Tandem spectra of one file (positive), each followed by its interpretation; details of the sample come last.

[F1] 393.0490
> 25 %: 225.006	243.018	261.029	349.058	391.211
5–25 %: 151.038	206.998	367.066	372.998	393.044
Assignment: Mass differences fit CO2 to 349.058. Ranked ion formulas (unconfirmed): C14H17O11S+ 0.20. It comes off at 3.4 min.

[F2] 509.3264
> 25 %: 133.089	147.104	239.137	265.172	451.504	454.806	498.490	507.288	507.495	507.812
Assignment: Not annotated. It comes off at 4.2 min.

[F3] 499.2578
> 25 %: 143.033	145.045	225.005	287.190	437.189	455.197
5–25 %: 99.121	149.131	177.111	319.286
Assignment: Best ion formula, uncertain: C22H43O10S+. It comes off at 6.0 min.

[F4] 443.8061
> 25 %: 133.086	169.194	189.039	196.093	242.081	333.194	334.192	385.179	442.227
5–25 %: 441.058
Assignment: Low-mass fragments fit 169.194 C12H25+. It comes off at 6.6 min.

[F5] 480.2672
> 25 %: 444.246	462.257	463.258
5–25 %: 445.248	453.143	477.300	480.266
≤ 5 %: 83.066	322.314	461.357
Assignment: Mass differences fit H2O to 462.257, 2 H2O to 444.246. Ranked ion formulas (unconfirmed): C22H44NO6P2+ 0.14. It comes off at 7.1 min.

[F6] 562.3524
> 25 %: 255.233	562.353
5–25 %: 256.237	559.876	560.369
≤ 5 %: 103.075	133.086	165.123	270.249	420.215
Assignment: Ranked ion formulas (unconfirmed): C28H53NO8P+ 0.08. It comes off at 7.1 min.

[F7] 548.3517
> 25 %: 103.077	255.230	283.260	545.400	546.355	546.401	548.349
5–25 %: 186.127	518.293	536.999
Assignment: Unknown. It comes off at 7.1 min.

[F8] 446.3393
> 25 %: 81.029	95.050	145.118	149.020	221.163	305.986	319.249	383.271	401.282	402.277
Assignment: Mass differences fit C2H7N to 401.282. Ranked ion formulas (unconfirmed): C26H44N3O3+ 0.11. It comes off at 9.0 min.

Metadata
Source: Homo sapiens
MS platform: maXis
Run details: material: facial skin swab; extract: ethanol-water 1:1; clinical group: healthy; method: C18 reverse phase, ESI positive, maXis
Study: Shiseido skin samples
Keywords: skin, beauty products
Accession: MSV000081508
